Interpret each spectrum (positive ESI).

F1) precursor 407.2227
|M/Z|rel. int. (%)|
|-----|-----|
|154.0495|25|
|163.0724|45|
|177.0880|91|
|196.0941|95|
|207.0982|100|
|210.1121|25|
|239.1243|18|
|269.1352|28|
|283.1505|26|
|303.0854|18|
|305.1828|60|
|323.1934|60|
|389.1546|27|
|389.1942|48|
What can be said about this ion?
Ion formula probably C15H31N6O7+. Estimated probability 0.52. It comes off at 244 s.
Peaks:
  210.1121 C11H16NO3+
  207.0982 C8H11N6O+
  177.0880 C7H9N6+
  163.0724 C6H7N6+
  154.0495 C7H8NO3+
Possible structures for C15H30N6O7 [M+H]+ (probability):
  16% COCOCN(COC)c1nc(N(CO)COC)nc(N(COC)COC)n1
  84% none of these

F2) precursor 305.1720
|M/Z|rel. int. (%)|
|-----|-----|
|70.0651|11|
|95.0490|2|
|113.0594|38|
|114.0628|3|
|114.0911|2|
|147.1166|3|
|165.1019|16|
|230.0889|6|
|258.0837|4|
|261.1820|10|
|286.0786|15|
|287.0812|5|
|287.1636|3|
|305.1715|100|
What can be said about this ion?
Neutral losses: CO2 to 261.1820. Small ions: 147.1166 C11H15+, 114.0911 C6H12NO+, 113.0594 C6H9O2+, 95.0490 C6H7O+, 70.0651 C4H8N+. Often a marker: 70.0651 (proline immonium); isomers are possible. Formula: undetermined. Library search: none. It comes off at 244 s.

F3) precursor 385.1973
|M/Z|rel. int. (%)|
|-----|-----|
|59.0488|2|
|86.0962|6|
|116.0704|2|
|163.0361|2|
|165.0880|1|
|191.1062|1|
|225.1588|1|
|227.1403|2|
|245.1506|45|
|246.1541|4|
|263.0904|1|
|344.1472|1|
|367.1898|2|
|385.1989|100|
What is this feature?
Small ions: 116.0704 C5H10NO2+, 86.0962 C5H12N+. Formula: undetermined. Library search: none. It comes off at 245 s.

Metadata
Acquired on: Q Exactive
Run type: pooled QC
Method: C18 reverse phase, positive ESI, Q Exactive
Title: Chemical and Genetic Fungal Diversity
Tags: LCMS, ALTERNARIA
